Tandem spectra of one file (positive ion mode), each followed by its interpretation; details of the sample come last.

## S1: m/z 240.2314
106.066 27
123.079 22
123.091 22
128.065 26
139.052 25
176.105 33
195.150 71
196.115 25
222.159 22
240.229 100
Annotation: No formula scored well. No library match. RT 721 s. Energy setting: 15.

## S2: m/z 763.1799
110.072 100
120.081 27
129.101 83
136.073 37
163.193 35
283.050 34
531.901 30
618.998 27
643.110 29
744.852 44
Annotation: By mass alone: 120.081 C8H10N+. Often a marker: 120.081 (phenylalanine immonium); isomers are possible. No formula scored well. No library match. The spectrum may be mixed. RT 865 s. Energy setting: 15.

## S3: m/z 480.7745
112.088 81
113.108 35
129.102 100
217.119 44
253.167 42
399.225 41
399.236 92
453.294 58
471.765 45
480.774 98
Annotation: Reads as multiply charged ion. This ion alone may not settle the call. RT 793 s. Energy setting: 15.

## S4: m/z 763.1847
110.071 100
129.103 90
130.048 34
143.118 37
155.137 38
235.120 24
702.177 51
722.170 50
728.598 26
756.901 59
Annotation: By mass alone: 143.118 C7H15N2O+, 129.103 C6H13N2O+, 110.071 C5H8N3+. Often a marker: 110.071 (histidine immonium); isomers are possible. No formula scored well. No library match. The spectrum may be mixed. RT 834 s. Energy setting: 15.

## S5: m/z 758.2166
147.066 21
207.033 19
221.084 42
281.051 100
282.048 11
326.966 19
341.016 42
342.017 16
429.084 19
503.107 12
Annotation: Reads as siloxane background ion. The spectrum may be mixed. RT 805 s. Energy setting: 15.

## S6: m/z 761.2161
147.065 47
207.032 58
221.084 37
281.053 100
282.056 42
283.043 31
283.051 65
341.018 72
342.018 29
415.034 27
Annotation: No formula scored well. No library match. The spectrum may be mixed. RT 744 s. Energy setting: 15.

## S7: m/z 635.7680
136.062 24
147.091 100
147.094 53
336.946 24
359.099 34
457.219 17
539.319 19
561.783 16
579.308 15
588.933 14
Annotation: Reads as multiply charged ion. This ion alone may not settle the call. The spectrum may be mixed. RT 730 s. Energy setting: 15.

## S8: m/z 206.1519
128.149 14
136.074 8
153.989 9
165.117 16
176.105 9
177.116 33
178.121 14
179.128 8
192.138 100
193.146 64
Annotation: Reads as multiply charged ion. This ion alone may not settle the call. RT 732 s. Energy setting: 15.

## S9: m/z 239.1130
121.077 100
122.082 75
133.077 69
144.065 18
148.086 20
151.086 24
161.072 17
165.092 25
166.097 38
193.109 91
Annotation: Tentative composition C10H15N4O3+. This scan alone may not settle the call. RT 832 s. Energy setting: 15.
Annotated peaks: 193.109 C9H13N4O+ loss of CH2O2; 166.097 C8H12N3O+ loss of C2H3NO2; 151.086 C8H11N2O+ loss of C2H4N2O2; 148.086 C8H10N3+ loss of C2H5NO3; 144.065 C6H10NO3+ loss of C4H5N3; 121.077 C7H9N2+ loss of C3H6N2O3

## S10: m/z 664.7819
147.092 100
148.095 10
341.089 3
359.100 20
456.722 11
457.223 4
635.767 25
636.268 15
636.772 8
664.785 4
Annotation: Reads as multiply charged ion. This ion alone may not settle the call. RT 737 s. Energy setting: 15.

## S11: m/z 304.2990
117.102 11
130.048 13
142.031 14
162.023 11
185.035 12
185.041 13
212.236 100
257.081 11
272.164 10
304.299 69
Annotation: [M]+ of C21H38N; a weak lead is Benzododecinium, CCCCCCCCCCCC[N+](C)(C)Cc1ccccc1 or something close to it. Likely class: Benzene and substituted derivatives. RT 751 s. Energy setting: 15.
Annotated peaks: 304.299 precursor; 212.236 C14H30N+ loss of C7H8
Ranked candidates for C21H38N [M]+: 56% Benzododecinium, CCCCCCCCCCCC[N+](C)(C)Cc1ccccc1; 44% not listed

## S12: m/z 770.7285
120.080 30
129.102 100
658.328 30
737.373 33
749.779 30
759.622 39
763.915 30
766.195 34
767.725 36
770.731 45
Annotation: Reads as multiply charged ion. This ion alone may not settle the call. The spectrum may be mixed. RT 859 s. Energy setting: 15.

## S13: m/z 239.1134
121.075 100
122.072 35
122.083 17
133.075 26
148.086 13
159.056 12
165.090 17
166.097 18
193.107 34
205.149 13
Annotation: Tentative composition C10H15N4O3+. RT 854 s. Energy setting: 15.
Annotated peaks: 166.097 C8H12N3O+ loss of C2H3NO2; 159.056 C9H7N2O+ loss of CH8N2O2; 148.086 C8H10N3+ loss of C2H5NO3; 133.075 C8H9N2+ loss of C2H6N2O3; 122.083 C7H10N2+•; 122.072 C6H8N3+ loss of C4H7NO3; 121.075 C7H9N2+ loss of C3H6N2O3

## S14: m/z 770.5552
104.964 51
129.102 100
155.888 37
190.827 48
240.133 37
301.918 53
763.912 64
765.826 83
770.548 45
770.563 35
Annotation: Reads as multiply charged ion. This ion alone may not settle the call. The spectrum may be mixed. RT 876 s. Energy setting: 15.

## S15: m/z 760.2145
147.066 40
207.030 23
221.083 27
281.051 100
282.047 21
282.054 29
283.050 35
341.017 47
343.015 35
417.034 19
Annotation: Reads as siloxane background ion. The spectrum may be mixed. RT 815 s. Energy setting: 15.

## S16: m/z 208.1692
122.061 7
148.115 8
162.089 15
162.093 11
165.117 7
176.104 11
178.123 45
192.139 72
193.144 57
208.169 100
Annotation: Tentative composition C13H22NO+. This scan alone may not settle the call. RT 726 s. Energy setting: 15.
Annotated peaks: 208.169 precursor; 192.139 C12H18NO+ loss of CH4; 178.123 C11H16NO+ loss of C2H6; 122.061 C7H8NO+ loss of C6H14
Ranked candidates for C13H21NO [M+H]+: 10% 3,6-ditert-butyl-1H-pyridin-2-one, CC(C)(C)c1ccc(C(C)(C)C)c(=O)[nH]1; 3% 2,6-ditert-butyl-1H-pyridin-4-one, CC(C)(C)c1cc(=O)cc(C(C)(C)C)[nH]1; 87% not listed

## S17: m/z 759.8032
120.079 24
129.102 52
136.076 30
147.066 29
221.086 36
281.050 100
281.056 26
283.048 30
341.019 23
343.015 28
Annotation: By mass alone: 136.076 C8H10NO+, 129.102 C6H13N2O+. Often a marker: 136.076 (tyrosine immonium); isomers are possible. No formula scored well. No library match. The spectrum may be mixed. RT 888 s. Energy setting: 15.

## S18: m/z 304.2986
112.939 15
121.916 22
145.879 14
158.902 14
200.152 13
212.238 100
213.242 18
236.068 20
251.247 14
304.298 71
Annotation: [M]+ of C21H38N; a weak lead is Benzododecinium, CCCCCCCCCCCC[N+](C)(C)Cc1ccccc1 or something close to it. Some main peaks are unassigned, so the spectrum may be mixed. RT 799 s. Energy setting: 15.

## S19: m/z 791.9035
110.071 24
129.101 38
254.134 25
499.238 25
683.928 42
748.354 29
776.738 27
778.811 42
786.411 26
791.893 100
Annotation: Reads as multiply charged ion. This ion alone may not settle the call. The spectrum may be mixed. RT 829 s. Energy setting: 15.

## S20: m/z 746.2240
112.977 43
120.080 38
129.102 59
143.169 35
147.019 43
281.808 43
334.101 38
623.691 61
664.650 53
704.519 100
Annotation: By mass alone: 120.080 C8H10N+. Often a marker: 120.080 (phenylalanine immonium); isomers are possible. No formula scored well. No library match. The spectrum may be mixed. RT 885 s. Energy setting: 15.

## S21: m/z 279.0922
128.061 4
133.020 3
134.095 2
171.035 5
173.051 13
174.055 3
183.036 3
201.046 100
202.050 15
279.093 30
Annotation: Likely Triphenylphosphine oxide, O=P(c1ccccc1)(c1ccccc1)c1ccccc1 (C18H15OP, [M+H]+). RT 760 s. Energy setting: 15.
Annotated peaks: 279.093 precursor; 201.046 C12H10OP+ (piece *P(=O)(c1ccccc1)c1ccccc1)
Ranked candidates for C18H15OP [M+H]+: 71% Triphenylphosphine oxide, O=P(c1ccccc1)(c1ccccc1)c1ccccc1; 29% not listed

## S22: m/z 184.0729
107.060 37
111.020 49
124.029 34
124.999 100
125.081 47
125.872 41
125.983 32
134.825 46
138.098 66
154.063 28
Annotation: Tentative composition C5H15NO4P+. Some main peaks are unassigned, so the spectrum may be mixed. RT 796 s. Energy setting: 15.

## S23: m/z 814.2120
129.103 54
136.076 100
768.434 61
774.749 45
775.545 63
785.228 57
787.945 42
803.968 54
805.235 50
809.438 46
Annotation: By mass alone: 136.076 C8H10NO+. Often a marker: 136.076 (tyrosine immonium); isomers are possible. No formula scored well. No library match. The spectrum may be mixed. RT 878 s. Energy setting: 15.

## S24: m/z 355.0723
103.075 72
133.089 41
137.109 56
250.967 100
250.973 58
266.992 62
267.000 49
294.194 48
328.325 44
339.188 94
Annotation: Ion formula C10H19N4O6S2+; adduct and structure open. This scan alone may not settle the call. RT 751 s. Energy setting: 15.

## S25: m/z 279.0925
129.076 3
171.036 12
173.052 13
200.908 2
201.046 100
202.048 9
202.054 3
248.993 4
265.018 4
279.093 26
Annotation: Tentatively Triphenylphosphine oxide, O=P(c1ccccc1)(c1ccccc1)c1ccccc1 (C18H15OP, [M+H]+). The call may need more than this one scan. RT 734 s. Energy setting: 15.
Annotated peaks: 279.093 precursor; 201.046 C12H10OP+ loss of C6H6
Ranked candidates for C18H15OP [M+H]+: 50% Triphenylphosphine oxide, O=P(c1ccccc1)(c1ccccc1)c1ccccc1; 50% not listed

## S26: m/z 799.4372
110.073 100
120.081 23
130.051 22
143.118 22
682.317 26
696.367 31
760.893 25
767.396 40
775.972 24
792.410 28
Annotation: By mass alone: 143.118 C7H15N2O+, 120.081 C8H10N+. Often a marker: 120.081 (phenylalanine immonium); isomers are possible. No formula scored well. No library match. The spectrum may be mixed. RT 823 s. Energy setting: 15.

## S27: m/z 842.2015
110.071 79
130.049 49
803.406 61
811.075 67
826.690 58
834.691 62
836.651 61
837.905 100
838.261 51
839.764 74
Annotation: By mass alone: 110.071 C5H8N3+. Often a marker: 110.071 (histidine immonium); isomers are possible. No formula scored well. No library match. The spectrum may be mixed. RT 833 s. Energy setting: 15.

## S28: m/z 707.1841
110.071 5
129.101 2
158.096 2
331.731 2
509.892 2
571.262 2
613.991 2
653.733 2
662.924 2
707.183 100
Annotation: By mass alone: 158.096 C11H12N+, 110.071 C5H8N3+. Often a marker: 110.071 (histidine immonium); isomers are possible. No formula scored well. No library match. The spectrum may be mixed. RT 826 s. Energy setting: 15.

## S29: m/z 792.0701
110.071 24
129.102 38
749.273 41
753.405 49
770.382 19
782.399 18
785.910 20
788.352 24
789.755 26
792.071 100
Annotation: By mass alone: 129.102 C6H13N2O+, 110.071 C5H8N3+. Often a marker: 110.071 (histidine immonium); isomers are possible. No formula scored well. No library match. The spectrum may be mixed. RT 823 s. Energy setting: 15.

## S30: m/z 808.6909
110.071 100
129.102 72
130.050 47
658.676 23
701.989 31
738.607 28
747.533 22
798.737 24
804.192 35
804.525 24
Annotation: By mass alone: 130.050 C5H8NO3+, 129.102 C6H13N2O+, 110.071 C5H8N3+. Often a marker: 110.071 (histidine immonium); isomers are possible. No formula scored well. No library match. The spectrum may be mixed. RT 838 s. Energy setting: 15.

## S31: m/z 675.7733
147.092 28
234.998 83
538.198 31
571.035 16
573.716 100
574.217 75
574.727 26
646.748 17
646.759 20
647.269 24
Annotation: Reads as multiply charged ion. This ion alone may not settle the call. The spectrum may be mixed. RT 735 s. Energy setting: 15.

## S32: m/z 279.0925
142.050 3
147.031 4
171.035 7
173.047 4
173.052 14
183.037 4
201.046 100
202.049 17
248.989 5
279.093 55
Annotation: C18H16OP+; most likely C18H15OP as [M+H]+. No structure assigned. The call may need more than this one scan. RT 797 s. Energy setting: 15.
Annotated peaks: 279.093 precursor; 201.046 C12H10OP+ loss of C6H6

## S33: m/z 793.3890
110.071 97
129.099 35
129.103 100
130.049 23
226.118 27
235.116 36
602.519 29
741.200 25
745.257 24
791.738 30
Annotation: By mass alone: 130.049 C5H8NO3+, 110.071 C5H8N3+. Often a marker: 110.071 (histidine immonium); isomers are possible. No formula scored well. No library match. The spectrum may be mixed. RT 843 s. Energy setting: 15.

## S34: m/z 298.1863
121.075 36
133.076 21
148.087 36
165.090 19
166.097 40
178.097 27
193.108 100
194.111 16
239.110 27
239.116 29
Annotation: C13H24N5O3+; most likely C13H24N5O3 as [M]+. No structure assigned. RT 830 s. Energy setting: 15.
Annotated peaks: 193.108 C9H13N4O+ loss of C4H11NO2; 178.097 C9H12N3O+ loss of C4H12N2O2; 166.097 C8H12N3O+ loss of C5H12N2O2; 165.090 C8H11N3O+•; 148.087 C8H10N3+ loss of C5H14N2O3; 133.076 C8H9N2+ loss of C5H15N3O3; 121.075 C7H9N2+ loss of C6H15N3O3
Ranked candidates for C13H24N5O3 [M]+: 29% Diphthamide, C[N+](C)(C)C(CCc1nc(CC(N)C(=O)O)c[nH]1)C(N)=O; 71% not listed

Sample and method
Instrument: Waters SYNAPT G2-S
